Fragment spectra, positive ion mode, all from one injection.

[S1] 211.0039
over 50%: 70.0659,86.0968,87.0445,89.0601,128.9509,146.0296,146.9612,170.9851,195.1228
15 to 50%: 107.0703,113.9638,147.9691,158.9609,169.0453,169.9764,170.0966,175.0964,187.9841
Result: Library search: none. No formula scored well. Retention 27.3 min.

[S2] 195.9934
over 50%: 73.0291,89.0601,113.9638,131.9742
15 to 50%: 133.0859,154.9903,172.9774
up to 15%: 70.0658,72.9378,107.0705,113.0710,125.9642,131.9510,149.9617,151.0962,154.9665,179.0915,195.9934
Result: Reads as inorganic or metal-containing ion. Retention 27.3 min.

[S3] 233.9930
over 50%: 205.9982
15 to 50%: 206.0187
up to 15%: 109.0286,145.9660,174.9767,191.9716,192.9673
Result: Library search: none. No formula scored well. Losses from the precursor: CO to 205.9982. Retention 27.3 min.

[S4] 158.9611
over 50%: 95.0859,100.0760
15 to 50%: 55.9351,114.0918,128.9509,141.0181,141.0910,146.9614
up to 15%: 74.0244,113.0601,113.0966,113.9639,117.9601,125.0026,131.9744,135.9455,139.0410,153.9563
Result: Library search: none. No formula scored well. Losses from the precursor: CH2O to 128.9509. Retention 27.4 min.

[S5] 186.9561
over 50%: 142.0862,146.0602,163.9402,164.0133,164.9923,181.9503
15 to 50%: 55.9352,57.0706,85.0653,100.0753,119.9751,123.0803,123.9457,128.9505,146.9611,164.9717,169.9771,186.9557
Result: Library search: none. No formula scored well. Retention 27.4 min.

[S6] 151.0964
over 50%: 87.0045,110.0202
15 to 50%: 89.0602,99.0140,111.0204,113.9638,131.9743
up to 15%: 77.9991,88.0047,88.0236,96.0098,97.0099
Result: Tentative composition C6H15O4+. May be an in-source fragment. Much of the strong signal is not assigned to this ion. Retention 27.4 min.

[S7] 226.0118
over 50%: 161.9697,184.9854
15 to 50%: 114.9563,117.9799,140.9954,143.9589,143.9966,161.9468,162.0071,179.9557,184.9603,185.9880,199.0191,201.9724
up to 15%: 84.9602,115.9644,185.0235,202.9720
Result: Reads as inorganic or metal-containing ion. Retention 27.4 min.

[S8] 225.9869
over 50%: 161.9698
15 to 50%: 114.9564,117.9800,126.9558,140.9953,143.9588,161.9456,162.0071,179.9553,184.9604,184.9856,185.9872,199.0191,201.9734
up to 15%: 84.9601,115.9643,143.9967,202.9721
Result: Reads as inorganic or metal-containing ion. Retention 27.4 min.

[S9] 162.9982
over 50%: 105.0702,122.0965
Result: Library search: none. No formula scored well. Retention 27.4 min.

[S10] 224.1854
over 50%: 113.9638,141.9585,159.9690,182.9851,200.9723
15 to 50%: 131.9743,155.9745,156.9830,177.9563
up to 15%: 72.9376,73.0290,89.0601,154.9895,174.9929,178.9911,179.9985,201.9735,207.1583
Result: Peaks explained: 207.1583 C10H23O4+, 89.0601 C4H9O2+, 73.0290 C3H5O2+. Composition C10H26NO4+; not identified further. Much of the strong signal is not assigned to this ion. Retention 27.4 min.

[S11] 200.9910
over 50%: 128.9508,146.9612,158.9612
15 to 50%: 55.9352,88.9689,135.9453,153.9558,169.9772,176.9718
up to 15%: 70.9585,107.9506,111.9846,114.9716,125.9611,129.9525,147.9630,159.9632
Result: Reads as inorganic or metal-containing ion. Retention 27.4 min.

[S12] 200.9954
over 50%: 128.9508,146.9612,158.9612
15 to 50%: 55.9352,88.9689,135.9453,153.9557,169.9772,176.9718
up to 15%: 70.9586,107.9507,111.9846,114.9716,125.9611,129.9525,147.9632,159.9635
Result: Reads as inorganic or metal-containing ion. Retention 27.4 min.

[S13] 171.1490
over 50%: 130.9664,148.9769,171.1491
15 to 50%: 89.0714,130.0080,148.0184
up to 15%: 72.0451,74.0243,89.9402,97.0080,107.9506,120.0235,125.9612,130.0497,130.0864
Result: Tentative composition C9H19N2O+. The call may need more than this one scan. Much of the strong signal is not assigned to this ion. Retention 27.4 min.

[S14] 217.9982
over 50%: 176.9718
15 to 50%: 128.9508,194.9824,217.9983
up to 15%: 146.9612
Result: Reads as inorganic or metal-containing ion. Retention 27.4 min.

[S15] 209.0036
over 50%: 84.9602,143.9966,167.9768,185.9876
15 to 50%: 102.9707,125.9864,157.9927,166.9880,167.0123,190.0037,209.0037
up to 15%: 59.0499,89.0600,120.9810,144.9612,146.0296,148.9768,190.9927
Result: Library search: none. No formula scored well. Retention 27.5 min.

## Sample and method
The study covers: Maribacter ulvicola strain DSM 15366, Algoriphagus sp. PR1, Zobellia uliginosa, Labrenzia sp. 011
Extract: SPE with methanol steps (20, 50, 100%)
Medium: marine broth
Title: SPE extracts of four marine bacteria cultured in marine broth
